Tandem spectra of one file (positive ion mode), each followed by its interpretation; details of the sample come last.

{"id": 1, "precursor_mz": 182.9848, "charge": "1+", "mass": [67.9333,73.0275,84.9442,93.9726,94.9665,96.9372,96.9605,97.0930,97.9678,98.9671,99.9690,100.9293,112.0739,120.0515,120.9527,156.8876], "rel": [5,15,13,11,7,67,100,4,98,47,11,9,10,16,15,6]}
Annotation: Reads as inorganic or metal-containing ion. Elutes at 0.7 min.

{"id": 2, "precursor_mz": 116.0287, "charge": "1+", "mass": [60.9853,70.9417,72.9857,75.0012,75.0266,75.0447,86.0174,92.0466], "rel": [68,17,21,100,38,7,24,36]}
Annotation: Mass differences fit CH2O to 86.0174. Formula: undetermined. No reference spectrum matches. Elutes at 0.7 min.

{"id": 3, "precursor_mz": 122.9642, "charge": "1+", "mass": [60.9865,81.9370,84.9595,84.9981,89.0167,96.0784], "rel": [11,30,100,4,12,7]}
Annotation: Reads as inorganic or metal-containing ion. Elutes at 0.7 min.

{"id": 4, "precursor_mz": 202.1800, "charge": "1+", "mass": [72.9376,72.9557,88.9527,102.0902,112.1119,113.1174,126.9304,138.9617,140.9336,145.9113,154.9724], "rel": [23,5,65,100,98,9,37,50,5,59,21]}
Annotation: Likely formula C11H23NO2 ([M+H]+, ion C11H24NO2+). Much of the strong signal is not assigned to this ion. Elutes at 0.7 min.

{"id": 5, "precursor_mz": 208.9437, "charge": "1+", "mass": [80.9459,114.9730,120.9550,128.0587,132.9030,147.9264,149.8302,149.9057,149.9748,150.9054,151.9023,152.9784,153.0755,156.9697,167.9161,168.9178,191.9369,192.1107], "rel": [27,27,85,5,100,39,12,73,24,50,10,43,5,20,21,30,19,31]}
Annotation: Reads as inorganic or metal-containing ion. Elutes at 0.7 min.

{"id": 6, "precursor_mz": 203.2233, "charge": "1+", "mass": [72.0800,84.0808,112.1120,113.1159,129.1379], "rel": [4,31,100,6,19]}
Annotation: Likely Spermine, NCCCNCCCCNCCCN (C10H26N4, [M+H]+). Much of the strong signal is not assigned to this ion. Elutes at 0.8 min.

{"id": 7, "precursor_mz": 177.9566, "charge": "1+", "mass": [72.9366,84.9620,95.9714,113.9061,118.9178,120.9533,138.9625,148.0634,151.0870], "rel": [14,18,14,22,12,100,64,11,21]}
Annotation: Reads as inorganic or metal-containing ion. Elutes at 0.8 min.

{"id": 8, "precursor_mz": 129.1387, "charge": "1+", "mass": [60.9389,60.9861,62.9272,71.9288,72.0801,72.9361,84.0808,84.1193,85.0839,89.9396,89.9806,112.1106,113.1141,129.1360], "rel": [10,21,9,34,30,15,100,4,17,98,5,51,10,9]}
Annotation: Ion formula C7H17N2+; adduct and structure open. Possibly formed in the source. Much of the strong signal is not assigned to this ion. Elutes at 0.8 min.

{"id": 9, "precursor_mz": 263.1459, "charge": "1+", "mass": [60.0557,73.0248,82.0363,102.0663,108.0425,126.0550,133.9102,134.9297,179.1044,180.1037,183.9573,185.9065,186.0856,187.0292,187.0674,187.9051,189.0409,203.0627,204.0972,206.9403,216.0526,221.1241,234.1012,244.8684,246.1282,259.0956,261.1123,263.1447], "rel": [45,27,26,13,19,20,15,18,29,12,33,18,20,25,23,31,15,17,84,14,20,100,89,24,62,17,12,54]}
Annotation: Likely Streptidine, NC(N)=NC1C(O)C(O)C(O)C(N=C(N)N)C1O (C8H18N6O4, [M+H]+). Much of the strong signal is not assigned to this ion. Elutes at 0.9 min.

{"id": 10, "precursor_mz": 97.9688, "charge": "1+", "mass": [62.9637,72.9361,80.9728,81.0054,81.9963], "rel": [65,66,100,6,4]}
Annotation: Reads as inorganic or metal-containing ion. This scan alone may not settle the call. Elutes at 0.9 min.

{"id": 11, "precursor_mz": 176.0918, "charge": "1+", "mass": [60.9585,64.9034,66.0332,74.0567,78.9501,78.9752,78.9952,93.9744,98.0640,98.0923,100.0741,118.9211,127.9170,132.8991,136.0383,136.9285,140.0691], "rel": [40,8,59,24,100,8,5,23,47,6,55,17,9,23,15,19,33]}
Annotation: Likely formula C7H13NO4 ([M+H]+, ion C7H14NO4+). Much of the strong signal is not assigned to this ion. Elutes at 0.9 min.

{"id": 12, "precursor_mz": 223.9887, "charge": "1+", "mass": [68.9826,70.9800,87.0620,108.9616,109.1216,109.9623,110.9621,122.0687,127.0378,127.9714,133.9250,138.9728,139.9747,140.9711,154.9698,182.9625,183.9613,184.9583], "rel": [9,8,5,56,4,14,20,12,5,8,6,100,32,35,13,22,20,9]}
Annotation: Reads as inorganic or metal-containing ion. Elutes at 0.9 min.

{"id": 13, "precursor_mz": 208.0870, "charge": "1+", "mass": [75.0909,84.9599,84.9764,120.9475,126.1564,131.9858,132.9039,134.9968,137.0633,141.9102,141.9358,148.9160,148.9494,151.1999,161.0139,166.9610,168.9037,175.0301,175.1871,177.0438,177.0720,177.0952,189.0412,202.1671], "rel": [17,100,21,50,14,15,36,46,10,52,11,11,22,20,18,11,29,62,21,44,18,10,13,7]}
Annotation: Mass differences fit CH5N to 177.0438. By mass alone: 75.0909 C3H11N2+. Formula: undetermined. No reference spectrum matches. Elutes at 0.9 min.

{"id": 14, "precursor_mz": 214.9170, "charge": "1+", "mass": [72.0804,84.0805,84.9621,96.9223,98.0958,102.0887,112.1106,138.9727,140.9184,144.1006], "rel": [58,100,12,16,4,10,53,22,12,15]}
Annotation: Formula: undetermined. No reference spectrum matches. Elutes at 0.9 min.

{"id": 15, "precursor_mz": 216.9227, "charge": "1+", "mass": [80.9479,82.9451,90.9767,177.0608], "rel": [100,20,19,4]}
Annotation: Reads as salt cluster ion (C2O2ClF3Na3+). Elutes at 1.0 min.

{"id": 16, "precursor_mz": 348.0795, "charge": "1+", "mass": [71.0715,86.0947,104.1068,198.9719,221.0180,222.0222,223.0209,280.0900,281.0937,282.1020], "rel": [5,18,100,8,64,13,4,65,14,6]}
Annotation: By mass alone: 104.1068 C5H14NO+. Possible markers: 104.1068 (choline). Tentative formulas, best first: C19H14N3O2S+, score 0.33. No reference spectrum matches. Elutes at 1.0 min.

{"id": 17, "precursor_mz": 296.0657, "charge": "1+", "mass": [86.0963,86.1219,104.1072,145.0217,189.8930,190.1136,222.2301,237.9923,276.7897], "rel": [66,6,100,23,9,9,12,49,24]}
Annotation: [M+K]+ of C8H20NO6P; best candidate, uncertain: Glycero-3-phosphocholine, C[N+](C)(C)CCOP(=O)([O-])OCC(O)CO. Elutes at 1.0 min.
Peaks: 86.0963 = C5H12N+; 104.1072 = C5H14NO+
Possible structures for C8H20NO6P [M+K]+ (probability): Glycero-3-phosphocholine, C[N+](C)(C)CCOP(=O)([O-])OCC(O)CO 0.69; none of these 0.31

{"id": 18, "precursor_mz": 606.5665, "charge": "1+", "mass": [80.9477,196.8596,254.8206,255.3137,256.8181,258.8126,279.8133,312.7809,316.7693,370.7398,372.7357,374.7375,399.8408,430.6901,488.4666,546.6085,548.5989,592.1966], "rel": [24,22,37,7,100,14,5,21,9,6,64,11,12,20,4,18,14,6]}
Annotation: Reads as inorganic or metal-containing ion. Elutes at 1.1 min.

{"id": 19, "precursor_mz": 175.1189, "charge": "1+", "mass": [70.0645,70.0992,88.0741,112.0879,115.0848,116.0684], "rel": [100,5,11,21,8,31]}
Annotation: [M+H]+ of C6H14N4O2; best candidate, uncertain: Arginine, NC(N)=NCCCC(N)C(=O)O. Class: Carboxylic acids and derivatives. This scan alone may not settle the call. Elutes at 1.1 min.
Peaks: 70.0645 = C4H8N+; 112.0879 = C5H10N3+ loss of CH5NO2
Possible structures for C6H14N4O2 [M+H]+ (probability): Arginine, NC(N)=NCCCC(N)C(=O)O 0.65; none of these 0.35

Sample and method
Source: Homo sapiens
MS platform: 6540 Q-TOF LC/MS
Material: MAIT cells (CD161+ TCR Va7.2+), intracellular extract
Treatment: IL-12/IL-18 plus anti-CD3/CD28
Time: 16 h
Project: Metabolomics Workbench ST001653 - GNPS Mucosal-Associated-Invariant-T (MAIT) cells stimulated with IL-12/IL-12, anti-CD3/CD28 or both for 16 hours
